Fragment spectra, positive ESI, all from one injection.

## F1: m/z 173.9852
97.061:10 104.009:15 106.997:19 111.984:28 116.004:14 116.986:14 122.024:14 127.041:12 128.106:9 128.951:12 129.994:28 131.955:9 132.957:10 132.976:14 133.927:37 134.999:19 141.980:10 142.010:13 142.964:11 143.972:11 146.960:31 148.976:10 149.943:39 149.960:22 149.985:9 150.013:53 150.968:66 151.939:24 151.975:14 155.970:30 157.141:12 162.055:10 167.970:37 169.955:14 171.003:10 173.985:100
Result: Precursor loses CO2 to 129.994. No confident formula. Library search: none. Observed at 32 s.

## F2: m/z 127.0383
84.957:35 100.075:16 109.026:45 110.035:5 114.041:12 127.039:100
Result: Ion formula probably C6H7O3+. This scan alone may not settle the call. Observed at 120 s.

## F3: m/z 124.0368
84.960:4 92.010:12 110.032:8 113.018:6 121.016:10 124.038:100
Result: Ion formula probably C4H7NNaO2+. Observed at 145 s.

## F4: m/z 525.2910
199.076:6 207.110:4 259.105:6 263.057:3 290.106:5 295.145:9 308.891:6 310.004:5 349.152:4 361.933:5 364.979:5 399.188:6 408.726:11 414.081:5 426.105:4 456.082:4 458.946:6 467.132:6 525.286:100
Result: Ion formula probably C22H46NaO12+. This ion alone may not settle the call. Observed at 152 s.

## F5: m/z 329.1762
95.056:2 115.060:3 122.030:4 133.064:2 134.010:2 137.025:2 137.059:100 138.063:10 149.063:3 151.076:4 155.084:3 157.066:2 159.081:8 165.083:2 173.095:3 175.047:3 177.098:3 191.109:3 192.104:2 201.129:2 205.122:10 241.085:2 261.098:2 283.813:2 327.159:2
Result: Ion C20H25O4+, likely [M+H]+ of C20H24O4; structure open. This scan alone may not settle the call. Observed at 244 s.
Assigned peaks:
205.122 C13H17O2+
159.081 C11H11O+
137.059 C8H9O2+
Chance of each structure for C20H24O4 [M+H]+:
Guaiacin, COc1cc(C2c3cc(O)c(OC)cc3CC(C)C2C)ccc1O (0.10)
COc1cc(CC(C)C(C)Cc2ccc3c(c2)OCO3)ccc1O (0.03)
not listed (0.87)

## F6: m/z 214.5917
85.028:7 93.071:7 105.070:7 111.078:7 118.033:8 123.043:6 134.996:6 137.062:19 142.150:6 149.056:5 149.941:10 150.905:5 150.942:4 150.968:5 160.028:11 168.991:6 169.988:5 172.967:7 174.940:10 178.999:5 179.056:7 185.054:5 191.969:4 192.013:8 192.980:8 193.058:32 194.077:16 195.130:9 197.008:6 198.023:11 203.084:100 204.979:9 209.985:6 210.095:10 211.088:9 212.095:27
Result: No confident formula. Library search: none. Observed at 254 s.

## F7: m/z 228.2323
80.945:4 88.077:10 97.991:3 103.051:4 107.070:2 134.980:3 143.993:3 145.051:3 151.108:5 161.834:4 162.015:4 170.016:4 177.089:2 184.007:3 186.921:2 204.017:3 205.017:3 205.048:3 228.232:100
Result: Ion formula probably C14H30NO+. Observed at 317 s.

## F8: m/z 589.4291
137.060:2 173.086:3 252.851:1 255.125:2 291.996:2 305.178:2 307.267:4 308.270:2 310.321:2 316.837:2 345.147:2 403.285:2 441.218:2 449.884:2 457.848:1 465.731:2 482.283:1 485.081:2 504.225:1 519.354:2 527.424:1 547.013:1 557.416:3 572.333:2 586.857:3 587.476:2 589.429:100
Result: Ion formula probably C30H62NaO9+. This ion alone may not settle the call. Observed at 387 s.

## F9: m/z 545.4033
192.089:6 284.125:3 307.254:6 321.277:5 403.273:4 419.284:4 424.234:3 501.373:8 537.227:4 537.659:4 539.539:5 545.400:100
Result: Ion formula probably C28H58NaO8+. This ion alone may not settle the call. Observed at 389 s.

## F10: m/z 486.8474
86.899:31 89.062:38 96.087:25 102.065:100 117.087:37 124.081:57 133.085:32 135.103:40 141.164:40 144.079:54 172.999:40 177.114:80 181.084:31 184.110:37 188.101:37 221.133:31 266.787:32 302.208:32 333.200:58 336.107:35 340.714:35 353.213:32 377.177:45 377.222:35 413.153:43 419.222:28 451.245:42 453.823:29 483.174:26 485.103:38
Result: Low-mass fragments fit 141.164 C10H21+, 102.065 C3H8N3O+. No confident formula. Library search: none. Observed at 398 s.

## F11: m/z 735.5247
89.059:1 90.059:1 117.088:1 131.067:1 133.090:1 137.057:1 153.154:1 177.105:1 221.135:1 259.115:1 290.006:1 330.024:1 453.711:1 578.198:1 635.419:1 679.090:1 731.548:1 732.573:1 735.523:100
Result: Ion formula probably C37H76NaO12+. This ion alone may not settle the call. Observed at 404 s.
